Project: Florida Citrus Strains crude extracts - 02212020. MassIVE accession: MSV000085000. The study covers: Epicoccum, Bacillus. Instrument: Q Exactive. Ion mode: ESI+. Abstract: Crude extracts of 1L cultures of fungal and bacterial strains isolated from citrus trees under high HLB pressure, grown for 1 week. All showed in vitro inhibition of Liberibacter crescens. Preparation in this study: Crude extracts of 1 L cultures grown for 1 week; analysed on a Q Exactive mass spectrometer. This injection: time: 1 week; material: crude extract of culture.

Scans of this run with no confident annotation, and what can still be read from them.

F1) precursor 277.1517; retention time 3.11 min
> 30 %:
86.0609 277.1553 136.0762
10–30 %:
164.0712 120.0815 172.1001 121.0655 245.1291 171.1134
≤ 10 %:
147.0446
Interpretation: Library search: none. Tentative formulas, best first: C10H21N4O5+ (65% of fragment height). Fragments with one fitting formula: 136.0762 C8H10NO+, 121.0655 C8H9O+, 120.0815 C8H10N+, 86.0609 C4H8NO+.

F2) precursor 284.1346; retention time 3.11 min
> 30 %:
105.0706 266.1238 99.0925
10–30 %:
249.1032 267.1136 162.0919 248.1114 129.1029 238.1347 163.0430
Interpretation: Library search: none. No confident formula. Neutral losses: H2O to 266.1238. Fragments with one fitting formula: 129.1029 C6H13N2O+, 99.0925 C5H11N2+.

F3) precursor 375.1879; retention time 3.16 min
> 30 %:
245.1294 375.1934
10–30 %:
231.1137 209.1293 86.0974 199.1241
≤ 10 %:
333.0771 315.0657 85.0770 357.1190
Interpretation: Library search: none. No confident formula. Fragments with one fitting formula: 86.0974 C5H12N+, 85.0770 C4H9N2+.

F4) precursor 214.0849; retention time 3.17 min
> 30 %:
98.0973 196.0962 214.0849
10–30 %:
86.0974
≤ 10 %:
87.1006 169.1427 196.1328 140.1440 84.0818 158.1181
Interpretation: The ion is C11H13NNaO2+. Another ion of the same compound would help confirm this.

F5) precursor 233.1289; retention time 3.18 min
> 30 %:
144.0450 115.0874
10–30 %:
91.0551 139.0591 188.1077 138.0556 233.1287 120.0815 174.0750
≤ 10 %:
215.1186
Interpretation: Ion C13H17N2O2+, likely [M+H]+ of C13H16N2O2; structure open.
Fragment ions: m/z 91.0551 C7H7+ | m/z 115.0874 C5H11N2O+ | m/z 120.0815 C8H10N+ | m/z 138.0556 C7H8NO2+ | m/z 144.0450 C9H6NO+ | m/z 188.1077 C12H14NO+ | m/z 215.1186 C13H15N2O+ | m/z 233.1287 C13H17N2O2+ (precursor)

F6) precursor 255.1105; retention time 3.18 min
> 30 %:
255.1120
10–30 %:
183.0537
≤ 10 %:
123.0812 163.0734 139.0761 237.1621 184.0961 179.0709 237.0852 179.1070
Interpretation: Tentative composition C13H16N2NaO2+. Another ion of the same compound would help confirm this.
Fragment ions: m/z 123.0812 C8H11O+ | m/z 139.0761 C8H11O2+ | m/z 163.0734 C8H12NaO2+ | m/z 179.0709 C11H10NNa+• | m/z 179.1070 C11H15O2+ | m/z 183.0537 C9H8N2NaO+ | m/z 255.1120 C13H16N2NaO2+ (precursor)

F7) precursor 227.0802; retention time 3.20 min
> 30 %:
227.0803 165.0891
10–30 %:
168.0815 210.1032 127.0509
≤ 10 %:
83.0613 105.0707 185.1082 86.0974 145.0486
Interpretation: Tentative composition C11H12N2NaO2+. Another ion of the same compound would help confirm this.

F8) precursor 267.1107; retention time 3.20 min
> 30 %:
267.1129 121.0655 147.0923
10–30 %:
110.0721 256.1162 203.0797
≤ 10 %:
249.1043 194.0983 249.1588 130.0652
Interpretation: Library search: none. Tentative formulas, best first: C11H15N4O4+ (58% of fragment height). Fragments with one fitting formula: 147.0923 C9H11N2+, 130.0652 C9H8N+, 121.0655 C8H9O+, 110.0721 C5H8N3+.

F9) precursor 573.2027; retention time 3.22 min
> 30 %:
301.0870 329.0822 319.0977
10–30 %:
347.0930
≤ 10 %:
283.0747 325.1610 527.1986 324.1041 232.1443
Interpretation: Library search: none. Tentative formulas, best first: C33H30N2NaO6+ (95% of fragment height).

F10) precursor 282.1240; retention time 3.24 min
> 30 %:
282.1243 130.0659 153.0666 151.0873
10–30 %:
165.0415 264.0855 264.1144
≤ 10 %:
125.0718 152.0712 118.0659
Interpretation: Ion C16H16N3O2+, likely [M+H]+ of C16H15N3O2; structure open.
Fragment ions: m/z 118.0659 C8H8N+ | m/z 125.0718 C6H9N2O+ | m/z 130.0659 C9H8N+ | m/z 151.0873 C8H11N2O+ | m/z 152.0712 C8H10NO2+ | m/z 153.0666 C7H9N2O2+ | m/z 264.1144 C16H14N3O+ | m/z 282.1243 C16H16N3O2+ (precursor)
Possible structures for C16H15N3O2 [M+H]+ (probability): O=C1NC(=Cc2c[nH]c3ccccc23)C(=O)N2CCCC12, p=0.43 | none of these, p=0.57

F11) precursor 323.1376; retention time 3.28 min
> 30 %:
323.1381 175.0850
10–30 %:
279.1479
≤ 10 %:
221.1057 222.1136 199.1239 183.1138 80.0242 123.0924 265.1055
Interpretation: Ion C17H20N2NaO3+, likely [M+Na]+ of C17H20N2O3; structure open.
Fragment ions: m/z 175.0850 C8H12N2NaO+ | m/z 199.1239 C13H15N2+ | m/z 221.1057 C13H14N2Na+ | m/z 222.1136 C12H16NO3+ | m/z 279.1479 C16H20N2NaO+ | m/z 323.1381 C17H20N2NaO3+ (precursor)

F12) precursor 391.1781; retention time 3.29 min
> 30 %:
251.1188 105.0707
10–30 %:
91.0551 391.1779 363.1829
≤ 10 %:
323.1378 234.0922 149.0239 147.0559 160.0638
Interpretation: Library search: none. Tentative formulas, best first: C22H23N4O3+ (85% of fragment height). Top candidate: [M+H]+ of C22H22N4O3. Assuming C22H23N4O3+: fragment formulas: 363.1829 C21H23N4O2+, 251.1188 C16H15N2O+, 234.0922 C16H12NO+, 149.0239 C8H5O3+, 147.0559 C8H7N2O+, 105.0707 C8H9+, 91.0551 C7H7+. Neutral losses: CO to 363.1829.

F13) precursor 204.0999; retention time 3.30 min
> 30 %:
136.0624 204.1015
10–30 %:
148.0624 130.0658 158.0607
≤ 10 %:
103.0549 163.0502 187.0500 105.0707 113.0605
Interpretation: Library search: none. No confident formula. Fragments with one fitting formula: 148.0624 C6H6N5+, 136.0624 C5H6N5+, 130.0658 C9H8N+, 113.0605 C6H9O2+, 105.0707 C8H9+.

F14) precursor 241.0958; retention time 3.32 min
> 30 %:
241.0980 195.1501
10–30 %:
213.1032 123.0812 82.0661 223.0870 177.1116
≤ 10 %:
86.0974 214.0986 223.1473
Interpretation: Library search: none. No confident formula. Fragments with one fitting formula: 123.0812 C8H11O+, 86.0974 C5H12N+, 82.0661 C5H8N+.

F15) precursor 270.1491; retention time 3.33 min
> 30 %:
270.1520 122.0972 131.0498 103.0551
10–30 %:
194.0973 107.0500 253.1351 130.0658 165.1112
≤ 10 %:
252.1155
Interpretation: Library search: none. Tentative formulas, best first: C9H24N3O4S+ (77% of fragment height); C17H20NO2+ (68% of fragment height). Fragments with one fitting formula: 130.0658 C9H8N+, 122.0972 C8H12N+, 107.0500 C7H7O+, 103.0551 C8H7+.

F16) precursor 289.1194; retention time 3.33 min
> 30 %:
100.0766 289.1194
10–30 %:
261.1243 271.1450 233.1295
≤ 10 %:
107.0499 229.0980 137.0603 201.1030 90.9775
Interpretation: Ion C15H17N2O4+, likely [M+H]+ of C15H16N2O4; structure open.
Fragment ions: m/z 100.0766 C5H10NO+ | m/z 107.0499 C7H7O+ | m/z 137.0603 C8H9O2+ | m/z 201.1030 C12H13N2O+ | m/z 229.0980 C13H13N2O2+ | m/z 233.1295 C13H17N2O2+ | m/z 261.1243 C14H17N2O3+ | m/z 289.1194 C15H17N2O4+ (precursor)

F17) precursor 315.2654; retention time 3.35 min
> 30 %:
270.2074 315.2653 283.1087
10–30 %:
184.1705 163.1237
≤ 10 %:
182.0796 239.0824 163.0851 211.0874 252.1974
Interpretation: Ion C17H35N2O3+, likely [M+H]+ of C17H34N2O3; structure open.
Fragment ions: m/z 163.1237 C10H15N2+ | m/z 184.1705 C11H22NO+ | m/z 252.1974 C15H26NO2+ | m/z 270.2074 C15H28NO3+ | m/z 315.2653 C17H35N2O3+ (precursor)

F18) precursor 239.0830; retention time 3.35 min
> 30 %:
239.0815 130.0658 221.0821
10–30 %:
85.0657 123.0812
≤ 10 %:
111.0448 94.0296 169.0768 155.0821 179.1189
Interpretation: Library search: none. No confident formula. Fragments with one fitting formula: 130.0658 C9H8N+, 123.0812 C8H11O+, 111.0448 C6H7O2+, 94.0296 C5H4NO+, 85.0657 C5H9O+.

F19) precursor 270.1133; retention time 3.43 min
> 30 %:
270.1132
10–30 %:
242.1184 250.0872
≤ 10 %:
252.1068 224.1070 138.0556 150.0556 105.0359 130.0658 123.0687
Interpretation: Tentative composition C16H16NO3+.

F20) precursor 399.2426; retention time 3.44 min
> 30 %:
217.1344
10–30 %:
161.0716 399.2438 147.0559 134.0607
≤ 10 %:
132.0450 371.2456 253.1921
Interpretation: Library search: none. Tentative formulas, best first: C20H36N2O4P+ (89% of fragment height).

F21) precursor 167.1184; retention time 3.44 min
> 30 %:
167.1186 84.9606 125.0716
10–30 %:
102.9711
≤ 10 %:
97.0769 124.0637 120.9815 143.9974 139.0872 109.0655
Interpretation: The ion is C9H15N2O+.

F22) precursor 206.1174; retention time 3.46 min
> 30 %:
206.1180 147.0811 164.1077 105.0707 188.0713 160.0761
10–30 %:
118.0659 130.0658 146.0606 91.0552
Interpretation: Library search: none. No confident formula. Neutral losses: C2H2O to 164.1077, C2H6O to 160.0761. Fragments with one fitting formula: 164.1077 C10H14NO+, 130.0658 C9H8N+, 118.0659 C8H8N+, 105.0707 C8H9+, 91.0552 C7H7+.

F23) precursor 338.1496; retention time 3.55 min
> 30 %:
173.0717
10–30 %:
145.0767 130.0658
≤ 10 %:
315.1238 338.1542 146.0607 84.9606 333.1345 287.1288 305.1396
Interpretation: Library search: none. No confident formula. Fragments with one fitting formula: 145.0767 C9H9N2+, 130.0658 C9H8N+.

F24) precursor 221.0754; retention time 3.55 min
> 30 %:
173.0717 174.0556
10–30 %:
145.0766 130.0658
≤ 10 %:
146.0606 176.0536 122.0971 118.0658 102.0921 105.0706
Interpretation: Ion C11H13N2OS+, likely [M+H]+ of C11H12N2OS; structure open.
Fragment ions: m/z 105.0706 C8H9+ | m/z 118.0658 C8H8N+ | m/z 122.0971 C8H12N+ | m/z 130.0658 C9H8N+ | m/z 145.0766 C9H9N2+ | m/z 146.0606 C9H8NO+ | m/z 173.0717 C10H9N2O+ | m/z 176.0536 C10H10NS+

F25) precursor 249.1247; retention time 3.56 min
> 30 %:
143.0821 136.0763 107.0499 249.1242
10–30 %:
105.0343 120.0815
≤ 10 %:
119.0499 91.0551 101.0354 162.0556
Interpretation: [M+H]+ of C13H16N2O3; best candidate, uncertain: 5-[(4-hydroxyphenyl)methyl]-3-propylimidazolidine-2,4-dione, CCCN1C(=O)NC(Cc2ccc(O)cc2)C1=O.
Fragment ions: m/z 91.0551 C7H7+ | m/z 101.0354 C3H5N2O2+ | m/z 105.0343 C7H5O+ | m/z 107.0499 C7H7O+ | m/z 119.0499 C8H7O+ | m/z 120.0815 C8H10N+ | m/z 136.0763 C8H10NO+ | m/z 143.0821 C6H11N2O2+ | m/z 162.0556 C9H8NO2+ | m/z 249.1242 C13H17N2O3+ (precursor)
Possible structures for C13H16N2O3 [M+H]+ (probability): 5-[(4-hydroxyphenyl)methyl]-3-propylimidazolidine-2,4-dione, CCCN1C(=O)NC(Cc2ccc(O)cc2)C1=O, p=0.66 | none of these, p=0.34

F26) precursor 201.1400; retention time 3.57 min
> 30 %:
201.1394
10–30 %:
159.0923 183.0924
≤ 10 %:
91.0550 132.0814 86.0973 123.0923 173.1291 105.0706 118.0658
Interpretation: Tentative composition C13H17N2+.
Fragment ions: m/z 86.0973 C5H12N+ | m/z 91.0550 C7H7+ | m/z 105.0706 C8H9+ | m/z 118.0658 C8H8N+ | m/z 123.0923 C7H11N2+ | m/z 132.0814 C9H10N+ | m/z 159.0923 C10H11N2+ | m/z 201.1394 C13H17N2+ (precursor)

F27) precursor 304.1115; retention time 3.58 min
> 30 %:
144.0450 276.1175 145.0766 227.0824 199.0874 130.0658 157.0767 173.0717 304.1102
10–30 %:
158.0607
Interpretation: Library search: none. Tentative formulas, best first: C15H18N3O2S+ (97% of fragment height). Top candidate: [M+H]+ of C15H17N3O2S. Assuming C15H18N3O2S+: fragments: 276.1175 C14H18N3OS+, 227.0824 C13H11N2O2+, 199.0874 C12H11N2O+, 173.0717 C10H9N2O+, 158.0607 C10H8NO+, 157.0767 C10H9N2+, 145.0766 C9H9N2+, 144.0450 C9H6NO+, 130.0658 C9H8N+. Neutral losses: CO to 276.1175.

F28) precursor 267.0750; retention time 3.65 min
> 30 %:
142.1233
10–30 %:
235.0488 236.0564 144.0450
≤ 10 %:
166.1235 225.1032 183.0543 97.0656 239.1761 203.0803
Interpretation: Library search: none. Tentative formulas, best first: C8H16N2O6P+ (59% of fragment height). Neutral losses: CH4O to 235.0488. Fragments with one fitting formula: 97.0656 C6H9O+.

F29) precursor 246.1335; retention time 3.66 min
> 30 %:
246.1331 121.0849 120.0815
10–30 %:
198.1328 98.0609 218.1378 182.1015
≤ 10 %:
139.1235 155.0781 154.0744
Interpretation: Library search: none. No confident formula. Neutral losses: CO to 218.1378. Fragments with one fitting formula: 139.1235 C8H15N2+, 120.0815 C8H10N+, 98.0609 C5H8NO+.

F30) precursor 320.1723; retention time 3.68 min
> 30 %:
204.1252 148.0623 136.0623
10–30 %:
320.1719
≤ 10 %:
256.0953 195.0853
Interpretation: Ion C15H22N5O3+, likely [M+H]+ of C15H21N5O3; structure open.
Fragment ions: m/z 136.0623 C5H6N5+ | m/z 148.0623 C6H6N5+ | m/z 204.1252 C10H14N5+ | m/z 320.1719 C15H22N5O3+ (precursor)
Possible structures for C15H21N5O3 [M+H]+ (probability): CC(C)=CCNc1ncnc2c1ncn2C1CC(O)C(CO)O1, p=0.30 | 5  -Deoxy-deoxyzeatin riboside, CC(C)=CCNc1ncnc2c1ncn2C1OC(C)C(O)C1O, p=0.04 | none of these, p=0.66

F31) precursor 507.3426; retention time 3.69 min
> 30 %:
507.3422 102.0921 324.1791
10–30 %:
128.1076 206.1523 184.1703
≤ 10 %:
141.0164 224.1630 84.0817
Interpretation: Tentative composition C26H48N2NaO6+.
Fragment ions: m/z 84.0817 C5H10N+ | m/z 102.0921 C5H12NO+ | m/z 128.1076 C7H14NO+ | m/z 141.0164 C4H6NaO4+ | m/z 184.1703 C11H22NO+ | m/z 206.1523 C11H21NNaO+ | m/z 224.1630 C11H23NNaO2+ | m/z 324.1791 C15H27NNaO5+ | m/z 507.3422 C26H48N2NaO6+ (precursor)
Possible structures for C26H48N2O6 [M+Na]+ (probability): CC1(C)CC(OC(=O)CCC(=O)OC2CC(C)(C)N(CCO)C(C)(C)C2)CC(C)(C)N1CCO, p=0.46 | none of these, p=0.54

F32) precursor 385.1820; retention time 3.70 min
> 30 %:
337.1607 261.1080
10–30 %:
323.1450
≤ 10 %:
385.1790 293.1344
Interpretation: Tentative composition C13H26N6NaO6+.
Fragment ions: m/z 323.1450 C11H20N6NaO4+ | m/z 337.1607 C12H22N6NaO4+ | m/z 385.1790 C13H26N6NaO6+ (precursor)
Possible structures for C13H26N6O6 [M+Na]+ (probability): COCN(COC)c1nc(N(CO)CO)nc(N(COC)COC)n1, p=0.32 | COCN(CO)c1nc(N(CO)COC)nc(N(COC)COC)n1, p=0.12 | none of these, p=0.56

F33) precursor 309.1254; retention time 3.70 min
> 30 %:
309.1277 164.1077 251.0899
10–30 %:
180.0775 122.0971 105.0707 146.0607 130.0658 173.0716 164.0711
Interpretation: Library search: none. No confident formula. Fragments with one fitting formula: 130.0658 C9H8N+, 122.0971 C8H12N+, 105.0707 C8H9+.

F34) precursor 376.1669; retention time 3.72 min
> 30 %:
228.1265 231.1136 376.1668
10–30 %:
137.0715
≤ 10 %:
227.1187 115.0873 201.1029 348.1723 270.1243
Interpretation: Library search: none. Tentative formulas, best first: C22H22N3O3+ (100% of fragment height). Top candidate: [M+H]+ of C22H21N3O3. Assuming C22H22N3O3+: assigned ions: 231.1136 C13H15N2O2+, 137.0715 C7H9N2O+.
